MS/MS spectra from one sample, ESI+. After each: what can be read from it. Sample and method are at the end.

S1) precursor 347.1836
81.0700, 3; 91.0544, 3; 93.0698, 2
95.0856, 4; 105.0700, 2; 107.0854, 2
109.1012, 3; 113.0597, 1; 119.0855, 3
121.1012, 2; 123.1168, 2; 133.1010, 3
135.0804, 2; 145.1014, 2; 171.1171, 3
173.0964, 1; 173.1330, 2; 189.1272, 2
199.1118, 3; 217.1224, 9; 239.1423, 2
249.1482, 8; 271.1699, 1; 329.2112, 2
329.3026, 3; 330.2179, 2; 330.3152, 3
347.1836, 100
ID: By mass alone: 173.1330 C13H17+, 171.1171 C13H15+, 145.1014 C11H13+, 133.1010 C10H13+, 123.1168 C9H15+, 121.1012 C9H13+, 119.0855 C9H11+, 109.1012 C8H13+, 107.0854 C8H11+, 105.0700 C8H9+, 95.0856 C7H11+, 93.0698 C7H9+, 91.0544 C7H7+, 81.0700 C6H9+. No confident formula. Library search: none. It comes off at 600 s.

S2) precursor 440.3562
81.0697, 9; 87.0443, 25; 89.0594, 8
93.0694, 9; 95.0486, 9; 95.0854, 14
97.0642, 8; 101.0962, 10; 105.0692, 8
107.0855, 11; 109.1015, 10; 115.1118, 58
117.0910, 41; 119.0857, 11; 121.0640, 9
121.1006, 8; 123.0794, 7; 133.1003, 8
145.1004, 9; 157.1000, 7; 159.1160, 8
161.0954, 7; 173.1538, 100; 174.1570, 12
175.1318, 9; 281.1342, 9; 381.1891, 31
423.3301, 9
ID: By mass alone: 119.0857 C9H11+, 109.1015 C8H13+, 107.0855 C8H11+, 95.0854 C7H11+, 89.0594 C4H9O2+, 87.0443 C4H7O2+, 81.0697 C6H9+. No confident formula. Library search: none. It comes off at 601 s.

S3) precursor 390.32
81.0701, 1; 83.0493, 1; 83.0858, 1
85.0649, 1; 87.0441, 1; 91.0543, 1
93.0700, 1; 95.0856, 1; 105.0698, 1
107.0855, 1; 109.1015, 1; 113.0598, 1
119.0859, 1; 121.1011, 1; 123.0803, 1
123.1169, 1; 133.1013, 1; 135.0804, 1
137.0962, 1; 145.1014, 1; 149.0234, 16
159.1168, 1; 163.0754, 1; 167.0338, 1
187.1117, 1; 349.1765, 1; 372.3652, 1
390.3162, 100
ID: By mass alone: 145.1014 C11H13+, 133.1013 C10H13+, 121.1011 C9H13+, 119.0859 C9H11+, 109.1015 C8H13+, 107.0855 C8H11+, 95.0856 C7H11+, 93.0700 C7H9+, 91.0543 C7H7+, 87.0441 C4H7O2+, 81.0701 C6H9+. No confident formula. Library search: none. It comes off at 602 s.

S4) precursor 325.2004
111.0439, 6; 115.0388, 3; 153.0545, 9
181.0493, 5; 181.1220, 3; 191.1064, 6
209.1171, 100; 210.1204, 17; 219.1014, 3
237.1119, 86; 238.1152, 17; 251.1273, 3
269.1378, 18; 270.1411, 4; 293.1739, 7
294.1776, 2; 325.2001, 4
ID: No confident formula. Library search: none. It comes off at 603 s.

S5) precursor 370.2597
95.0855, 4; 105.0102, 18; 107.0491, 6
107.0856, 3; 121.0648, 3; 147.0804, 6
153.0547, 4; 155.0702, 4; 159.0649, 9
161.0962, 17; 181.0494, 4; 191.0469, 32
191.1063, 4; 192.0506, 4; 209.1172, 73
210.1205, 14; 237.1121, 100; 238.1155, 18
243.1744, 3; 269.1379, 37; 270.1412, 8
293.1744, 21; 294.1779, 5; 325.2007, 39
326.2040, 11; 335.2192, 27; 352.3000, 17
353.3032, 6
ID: No confident formula. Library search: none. It comes off at 604 s.

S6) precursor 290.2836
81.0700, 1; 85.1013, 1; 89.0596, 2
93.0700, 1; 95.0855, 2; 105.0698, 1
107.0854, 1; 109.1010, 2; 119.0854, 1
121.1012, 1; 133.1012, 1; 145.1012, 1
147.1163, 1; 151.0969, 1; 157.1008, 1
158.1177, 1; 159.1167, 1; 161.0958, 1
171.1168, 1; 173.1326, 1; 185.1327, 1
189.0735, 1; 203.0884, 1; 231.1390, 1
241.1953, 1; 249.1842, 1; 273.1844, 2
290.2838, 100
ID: By mass alone: 133.1012 C10H13+, 121.1012 C9H13+, 119.0854 C9H11+, 109.1010 C8H13+, 107.0854 C8H11+, 105.0698 C8H9+, 95.0855 C7H11+, 93.0700 C7H9+, 89.0596 C4H9O2+, 85.1013 C6H13+, 81.0700 C6H9+. No confident formula. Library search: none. It comes off at 604 s.

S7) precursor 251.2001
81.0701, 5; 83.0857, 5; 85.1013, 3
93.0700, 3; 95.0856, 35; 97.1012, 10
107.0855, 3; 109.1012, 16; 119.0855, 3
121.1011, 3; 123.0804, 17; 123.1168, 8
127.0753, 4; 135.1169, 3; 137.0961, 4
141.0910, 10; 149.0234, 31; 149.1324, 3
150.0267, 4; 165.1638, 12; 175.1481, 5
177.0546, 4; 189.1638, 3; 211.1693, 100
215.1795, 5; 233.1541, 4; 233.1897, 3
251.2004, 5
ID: By mass alone: 165.1638 C12H21+, 123.1168 C9H15+, 109.1012 C8H13+, 97.1012 C7H13+, 95.0856 C7H11+, 81.0701 C6H9+. No confident formula. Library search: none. It comes off at 604 s.

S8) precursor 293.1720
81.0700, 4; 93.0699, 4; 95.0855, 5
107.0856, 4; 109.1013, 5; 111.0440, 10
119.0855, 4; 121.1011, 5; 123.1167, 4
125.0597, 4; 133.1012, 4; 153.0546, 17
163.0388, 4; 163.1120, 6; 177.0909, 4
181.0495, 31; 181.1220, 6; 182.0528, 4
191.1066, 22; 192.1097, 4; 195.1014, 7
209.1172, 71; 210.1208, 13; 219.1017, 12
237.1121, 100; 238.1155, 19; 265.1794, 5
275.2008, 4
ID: No confident formula. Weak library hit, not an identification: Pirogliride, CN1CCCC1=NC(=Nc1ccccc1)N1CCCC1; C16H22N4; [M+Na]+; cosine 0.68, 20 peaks. It comes off at 604 s.

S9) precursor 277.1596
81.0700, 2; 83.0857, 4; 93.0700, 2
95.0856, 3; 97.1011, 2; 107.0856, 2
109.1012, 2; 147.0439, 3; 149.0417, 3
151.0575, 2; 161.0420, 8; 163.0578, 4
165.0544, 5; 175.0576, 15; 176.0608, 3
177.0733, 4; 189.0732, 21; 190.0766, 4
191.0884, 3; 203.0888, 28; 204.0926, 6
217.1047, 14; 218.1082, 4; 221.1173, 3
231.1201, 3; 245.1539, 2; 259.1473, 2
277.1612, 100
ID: By mass alone: 109.1012 C8H13+, 107.0856 C8H11+, 97.1011 C7H13+, 95.0856 C7H11+, 93.0700 C7H9+, 83.0857 C6H11+, 81.0700 C6H9+. No confident formula. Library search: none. It comes off at 605 s.

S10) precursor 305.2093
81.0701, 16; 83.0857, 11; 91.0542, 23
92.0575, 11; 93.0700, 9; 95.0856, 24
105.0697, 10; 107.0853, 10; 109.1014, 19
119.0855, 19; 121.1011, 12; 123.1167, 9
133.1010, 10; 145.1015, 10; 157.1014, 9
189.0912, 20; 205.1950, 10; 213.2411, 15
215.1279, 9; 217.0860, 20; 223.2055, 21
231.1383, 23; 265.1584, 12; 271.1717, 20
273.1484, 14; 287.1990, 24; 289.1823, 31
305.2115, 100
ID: By mass alone: 157.1014 C12H13+, 145.1015 C11H13+, 133.1010 C10H13+, 123.1167 C9H15+, 121.1011 C9H13+, 119.0855 C9H11+, 109.1014 C8H13+, 107.0853 C8H11+, 105.0697 C8H9+, 95.0856 C7H11+, 93.0700 C7H9+, 91.0542 C7H7+, 83.0857 C6H11+, 81.0701 C6H9+. No confident formula. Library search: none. It comes off at 606 s.

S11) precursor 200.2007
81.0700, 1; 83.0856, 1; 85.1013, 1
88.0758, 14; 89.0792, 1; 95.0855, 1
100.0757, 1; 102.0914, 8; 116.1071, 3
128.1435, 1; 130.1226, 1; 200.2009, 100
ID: By mass alone: 88.0758 C4H10NO+, 85.1013 C6H13+. No confident formula. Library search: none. It comes off at 607 s.

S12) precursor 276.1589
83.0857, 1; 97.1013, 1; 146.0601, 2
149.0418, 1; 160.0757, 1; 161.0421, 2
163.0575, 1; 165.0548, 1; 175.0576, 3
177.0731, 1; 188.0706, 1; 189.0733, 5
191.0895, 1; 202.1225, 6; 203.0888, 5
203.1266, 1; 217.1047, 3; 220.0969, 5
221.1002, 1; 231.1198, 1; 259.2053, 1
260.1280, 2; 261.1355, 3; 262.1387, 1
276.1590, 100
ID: By mass alone: 97.1013 C7H13+, 83.0857 C6H11+. No confident formula. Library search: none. It comes off at 607 s.

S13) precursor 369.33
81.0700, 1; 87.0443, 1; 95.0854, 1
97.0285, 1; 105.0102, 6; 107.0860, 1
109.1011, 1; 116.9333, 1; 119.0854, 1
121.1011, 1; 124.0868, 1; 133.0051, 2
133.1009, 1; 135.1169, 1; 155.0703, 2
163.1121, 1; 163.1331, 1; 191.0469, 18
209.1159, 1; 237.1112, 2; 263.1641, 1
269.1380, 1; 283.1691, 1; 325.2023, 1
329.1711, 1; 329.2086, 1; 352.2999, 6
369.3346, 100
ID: By mass alone: 109.1011 C8H13+, 95.0854 C7H11+, 81.0700 C6H9+. No confident formula. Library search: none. It comes off at 607 s.

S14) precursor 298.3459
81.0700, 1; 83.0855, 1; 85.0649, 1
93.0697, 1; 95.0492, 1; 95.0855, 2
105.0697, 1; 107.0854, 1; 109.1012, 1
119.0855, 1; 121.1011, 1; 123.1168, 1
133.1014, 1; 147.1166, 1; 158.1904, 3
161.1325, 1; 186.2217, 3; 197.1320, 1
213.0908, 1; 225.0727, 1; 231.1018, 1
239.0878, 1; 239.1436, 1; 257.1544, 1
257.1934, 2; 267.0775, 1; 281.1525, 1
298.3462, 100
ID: By mass alone: 158.1904 C10H24N+, 95.0855 C7H11+, 93.0697 C7H9+, 83.0855 C6H11+, 81.0700 C6H9+. No confident formula. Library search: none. It comes off at 608 s.

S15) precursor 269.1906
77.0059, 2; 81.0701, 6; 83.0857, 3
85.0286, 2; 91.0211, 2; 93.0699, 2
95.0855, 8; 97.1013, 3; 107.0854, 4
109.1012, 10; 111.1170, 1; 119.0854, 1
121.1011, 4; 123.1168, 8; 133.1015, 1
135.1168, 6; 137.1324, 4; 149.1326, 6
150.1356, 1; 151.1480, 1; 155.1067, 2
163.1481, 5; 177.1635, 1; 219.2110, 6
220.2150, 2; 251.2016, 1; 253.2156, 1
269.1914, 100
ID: By mass alone: 163.1481 C12H19+, 151.1480 C11H19+, 149.1326 C11H17+, 137.1324 C10H17+, 135.1168 C10H15+, 133.1015 C10H13+, 123.1168 C9H15+, 121.1011 C9H13+, 119.0854 C9H11+, 111.1170 C8H15+, 109.1012 C8H13+, 107.0854 C8H11+, 97.1013 C7H13+, 95.0855 C7H11+, 93.0699 C7H9+, 83.0857 C6H11+, 81.0701 C6H9+. No confident formula. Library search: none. It comes off at 608 s.

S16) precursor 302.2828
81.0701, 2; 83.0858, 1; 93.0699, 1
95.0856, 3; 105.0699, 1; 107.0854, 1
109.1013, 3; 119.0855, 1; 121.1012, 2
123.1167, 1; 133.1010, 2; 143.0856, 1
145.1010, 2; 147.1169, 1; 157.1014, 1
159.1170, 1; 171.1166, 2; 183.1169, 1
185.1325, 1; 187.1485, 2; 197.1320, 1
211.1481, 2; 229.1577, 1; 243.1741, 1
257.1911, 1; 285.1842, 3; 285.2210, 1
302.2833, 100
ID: By mass alone: 159.1170 C12H15+, 147.1169 C11H15+, 145.1010 C11H13+, 133.1010 C10H13+, 123.1167 C9H15+, 121.1012 C9H13+, 119.0855 C9H11+, 109.1013 C8H13+, 107.0854 C8H11+, 105.0699 C8H9+, 95.0856 C7H11+, 93.0699 C7H9+, 83.0858 C6H11+, 81.0701 C6H9+. No confident formula. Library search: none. It comes off at 610 s.

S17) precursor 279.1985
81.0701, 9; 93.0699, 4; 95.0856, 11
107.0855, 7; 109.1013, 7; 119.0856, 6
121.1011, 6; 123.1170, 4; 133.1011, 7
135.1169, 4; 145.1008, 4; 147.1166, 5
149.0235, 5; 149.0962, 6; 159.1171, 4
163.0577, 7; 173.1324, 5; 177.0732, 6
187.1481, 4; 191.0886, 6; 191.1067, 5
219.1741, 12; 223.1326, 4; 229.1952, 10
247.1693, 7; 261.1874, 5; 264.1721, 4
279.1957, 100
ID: No confident formula. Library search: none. It comes off at 611 s.

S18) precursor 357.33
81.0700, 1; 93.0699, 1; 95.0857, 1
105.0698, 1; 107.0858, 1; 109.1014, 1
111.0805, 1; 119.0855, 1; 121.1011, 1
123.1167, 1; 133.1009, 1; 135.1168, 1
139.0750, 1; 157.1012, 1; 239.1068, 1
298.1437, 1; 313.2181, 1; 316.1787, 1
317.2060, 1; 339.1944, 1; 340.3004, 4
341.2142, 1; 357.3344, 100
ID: By mass alone: 157.1012 C12H13+, 135.1168 C10H15+, 133.1009 C10H13+, 123.1167 C9H15+, 121.1011 C9H13+, 119.0855 C9H11+, 109.1014 C8H13+, 107.0858 C8H11+, 105.0698 C8H9+, 95.0857 C7H11+, 93.0699 C7H9+, 81.0700 C6H9+. No confident formula. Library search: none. It comes off at 611 s.

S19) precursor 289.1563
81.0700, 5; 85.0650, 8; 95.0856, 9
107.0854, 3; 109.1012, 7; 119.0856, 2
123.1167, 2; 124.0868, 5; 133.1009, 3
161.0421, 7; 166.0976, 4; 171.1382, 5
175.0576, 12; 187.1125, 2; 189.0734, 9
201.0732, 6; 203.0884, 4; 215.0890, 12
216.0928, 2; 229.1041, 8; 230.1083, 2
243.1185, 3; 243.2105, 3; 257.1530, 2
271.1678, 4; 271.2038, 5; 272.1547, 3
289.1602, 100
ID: By mass alone: 133.1009 C10H13+, 123.1167 C9H15+, 119.0856 C9H11+, 109.1012 C8H13+, 107.0854 C8H11+, 95.0856 C7H11+, 81.0700 C6H9+. No confident formula. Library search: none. It comes off at 611 s.

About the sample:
Source given for the study: environmental samples
Mass spectrometer: Q Exactive
Preparation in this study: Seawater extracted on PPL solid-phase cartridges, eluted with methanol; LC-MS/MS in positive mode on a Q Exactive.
Method: positive mode
Extract: PPL solid-phase extraction
Material: seawater dissolved organic matter
Title: Marine DOM Hawaii K-Bay Survey
